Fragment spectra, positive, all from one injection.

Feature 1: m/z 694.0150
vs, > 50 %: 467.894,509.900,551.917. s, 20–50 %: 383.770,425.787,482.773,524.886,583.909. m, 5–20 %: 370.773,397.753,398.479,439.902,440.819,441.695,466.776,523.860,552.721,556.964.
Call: Likely inorganic or metal-containing ion. Estimated probability 0.65. Retention 55.1 min.

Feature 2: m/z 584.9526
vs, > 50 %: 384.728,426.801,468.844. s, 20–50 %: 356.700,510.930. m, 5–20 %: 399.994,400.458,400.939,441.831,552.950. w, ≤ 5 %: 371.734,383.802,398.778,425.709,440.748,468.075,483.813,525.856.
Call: Likely inorganic or metal-containing ion. Estimated probability 0.65. Retention 55.1 min.

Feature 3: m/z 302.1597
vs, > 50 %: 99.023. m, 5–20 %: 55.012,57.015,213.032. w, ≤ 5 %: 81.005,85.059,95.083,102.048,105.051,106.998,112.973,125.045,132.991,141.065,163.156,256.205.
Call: Tentative composition C14H24NO6+. A better scan would help confirm this. Estimated probability 0.90. Retention 55.1 min.

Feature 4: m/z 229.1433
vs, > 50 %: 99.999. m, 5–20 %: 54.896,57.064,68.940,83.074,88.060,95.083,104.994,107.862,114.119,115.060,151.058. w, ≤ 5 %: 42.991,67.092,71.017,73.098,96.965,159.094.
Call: Tentative composition C12H21O4+. Another ion of the same compound would help confirm this. Some main peaks are unassigned, so the spectrum may be mixed. Retention 55.1 min.

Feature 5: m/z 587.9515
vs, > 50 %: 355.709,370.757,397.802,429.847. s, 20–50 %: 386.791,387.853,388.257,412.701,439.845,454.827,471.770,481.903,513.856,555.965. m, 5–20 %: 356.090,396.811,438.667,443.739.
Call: Likely inorganic or metal-containing ion. Estimated probability 0.65. Retention 55.1 min.

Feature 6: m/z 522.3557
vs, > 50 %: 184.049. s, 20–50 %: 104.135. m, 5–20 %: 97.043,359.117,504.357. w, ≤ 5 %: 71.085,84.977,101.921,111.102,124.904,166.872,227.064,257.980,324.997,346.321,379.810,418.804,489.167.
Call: Tentative composition C26H53NO7P+. Likely class: Glycerophospholipids. Estimated probability 0.61. Retention 55.1 min.

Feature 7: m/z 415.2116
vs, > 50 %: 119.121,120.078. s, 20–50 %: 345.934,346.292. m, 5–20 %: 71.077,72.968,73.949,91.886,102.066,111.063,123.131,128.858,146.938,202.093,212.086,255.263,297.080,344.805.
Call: Tentative composition C24H31O6+. A better scan would help confirm this. Some main peaks are unassigned, so the spectrum may be mixed. Retention 55.1 min.

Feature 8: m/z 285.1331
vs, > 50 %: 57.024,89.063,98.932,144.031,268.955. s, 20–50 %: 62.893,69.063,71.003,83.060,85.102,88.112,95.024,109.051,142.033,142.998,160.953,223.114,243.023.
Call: No confident match or formula. Retention 55.1 min.

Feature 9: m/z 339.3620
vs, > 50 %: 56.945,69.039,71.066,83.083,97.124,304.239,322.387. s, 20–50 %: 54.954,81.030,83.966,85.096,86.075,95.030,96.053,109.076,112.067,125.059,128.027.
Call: Unassigned. Retention 55.1 min.

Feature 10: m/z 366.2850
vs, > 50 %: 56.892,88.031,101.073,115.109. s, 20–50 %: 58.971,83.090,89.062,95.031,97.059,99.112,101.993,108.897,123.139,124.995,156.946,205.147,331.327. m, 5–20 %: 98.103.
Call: Tentative composition C18H40NO6+. Some main peaks are unassigned, so the spectrum may be mixed. Retention 55.1 min.

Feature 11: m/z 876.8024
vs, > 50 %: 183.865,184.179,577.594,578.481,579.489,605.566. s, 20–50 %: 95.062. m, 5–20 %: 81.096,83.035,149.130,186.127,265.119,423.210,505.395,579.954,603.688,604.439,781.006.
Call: Tentative composition C55H106NO6+. Retention 55.1 min.

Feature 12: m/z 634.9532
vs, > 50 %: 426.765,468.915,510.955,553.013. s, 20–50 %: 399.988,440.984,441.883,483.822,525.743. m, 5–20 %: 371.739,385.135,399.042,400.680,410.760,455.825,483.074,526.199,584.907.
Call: Likely inorganic or metal-containing ion. Estimated probability 0.65. Retention 55.1 min.

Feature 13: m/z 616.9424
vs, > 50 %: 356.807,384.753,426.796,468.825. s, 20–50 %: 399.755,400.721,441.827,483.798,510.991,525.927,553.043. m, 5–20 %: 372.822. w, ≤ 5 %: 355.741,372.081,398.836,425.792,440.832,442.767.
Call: Likely inorganic or metal-containing ion. Estimated probability 0.65. Retention 55.1 min.

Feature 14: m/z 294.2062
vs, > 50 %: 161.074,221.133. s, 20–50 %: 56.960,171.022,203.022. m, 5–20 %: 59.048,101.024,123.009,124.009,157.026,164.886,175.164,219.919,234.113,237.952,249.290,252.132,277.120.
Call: Tentative composition C17H28NO3+. Some main peaks are unassigned, so the spectrum may be mixed. Retention 55.1 min.

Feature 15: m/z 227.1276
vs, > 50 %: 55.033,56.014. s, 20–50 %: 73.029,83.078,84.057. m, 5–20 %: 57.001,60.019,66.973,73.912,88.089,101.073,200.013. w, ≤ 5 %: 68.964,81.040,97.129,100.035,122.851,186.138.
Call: Ion formula C12H19O4+; adduct and structure open. A better scan would help confirm this. Some main peaks are unassigned, so the spectrum may be mixed. Retention 55.1 min.

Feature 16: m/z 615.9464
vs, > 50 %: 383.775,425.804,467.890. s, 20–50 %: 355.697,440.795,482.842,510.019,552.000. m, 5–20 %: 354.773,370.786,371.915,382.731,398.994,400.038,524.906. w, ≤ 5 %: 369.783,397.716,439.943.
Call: Likely inorganic or metal-containing ion. Estimated probability 0.65. Retention 55.1 min.

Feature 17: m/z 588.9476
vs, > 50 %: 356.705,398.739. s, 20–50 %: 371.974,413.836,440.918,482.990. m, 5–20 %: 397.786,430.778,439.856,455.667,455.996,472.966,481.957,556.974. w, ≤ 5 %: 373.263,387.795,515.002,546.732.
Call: Likely inorganic or metal-containing ion. Estimated probability 0.65. Retention 55.1 min.

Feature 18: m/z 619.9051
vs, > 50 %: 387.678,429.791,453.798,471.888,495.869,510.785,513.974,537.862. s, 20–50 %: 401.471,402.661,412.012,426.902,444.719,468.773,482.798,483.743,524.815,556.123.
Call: Likely inorganic or metal-containing ion. Estimated probability 0.65. Retention 55.1 min.

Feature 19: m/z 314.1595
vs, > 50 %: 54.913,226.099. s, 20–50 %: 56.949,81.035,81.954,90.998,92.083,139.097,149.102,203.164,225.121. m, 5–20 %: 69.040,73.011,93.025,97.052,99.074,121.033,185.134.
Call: Tentative composition C15H24NO6+. Some main peaks are unassigned, so the spectrum may be mixed. Retention 55.1 min.

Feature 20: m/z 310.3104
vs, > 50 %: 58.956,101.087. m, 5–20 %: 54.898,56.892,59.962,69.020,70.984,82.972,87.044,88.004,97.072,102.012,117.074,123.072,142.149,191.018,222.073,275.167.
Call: Tentative composition C20H40NO+. Some main peaks are unassigned, so the spectrum may be mixed. Retention 55.1 min.

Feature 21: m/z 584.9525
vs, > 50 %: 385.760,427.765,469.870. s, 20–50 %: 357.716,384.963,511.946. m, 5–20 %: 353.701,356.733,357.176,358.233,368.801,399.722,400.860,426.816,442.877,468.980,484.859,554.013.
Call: Likely inorganic or metal-containing ion. Estimated probability 0.65. Retention 55.1 min.

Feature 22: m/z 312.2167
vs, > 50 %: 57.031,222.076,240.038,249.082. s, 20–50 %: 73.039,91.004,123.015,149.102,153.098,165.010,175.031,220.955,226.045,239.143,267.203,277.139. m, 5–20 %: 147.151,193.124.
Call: Tentative composition C17H30NO4+. Some main peaks are unassigned, so the spectrum may be mixed. Retention 55.1 min.

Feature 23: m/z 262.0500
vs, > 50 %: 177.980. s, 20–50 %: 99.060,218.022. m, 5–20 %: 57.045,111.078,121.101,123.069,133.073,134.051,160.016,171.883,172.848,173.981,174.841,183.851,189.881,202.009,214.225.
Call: Not annotated. Retention 55.1 min.

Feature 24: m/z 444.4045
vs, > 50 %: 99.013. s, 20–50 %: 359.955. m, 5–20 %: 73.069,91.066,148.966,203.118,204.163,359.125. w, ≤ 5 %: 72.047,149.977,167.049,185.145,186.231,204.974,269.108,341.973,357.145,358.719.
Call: Ion formula C26H54NO4+; adduct and structure open. A better scan would help confirm this. Some main peaks are unassigned, so the spectrum may be mixed. Retention 55.1 min.

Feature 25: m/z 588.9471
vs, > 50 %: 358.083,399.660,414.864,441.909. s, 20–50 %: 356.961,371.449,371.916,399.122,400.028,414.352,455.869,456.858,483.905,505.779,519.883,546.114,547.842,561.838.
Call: Likely inorganic or metal-containing ion. Estimated probability 0.65. Retention 55.1 min.

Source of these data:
Sample origin: Homo sapiens
Acquired on: Orbitrap Eclipse
Material: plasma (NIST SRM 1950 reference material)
Method: MS/MS in quadrupole linear ion trap
Project: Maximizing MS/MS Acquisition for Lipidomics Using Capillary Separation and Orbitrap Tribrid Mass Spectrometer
Keywords: lipidomics, nanoLC, tribrid instrument
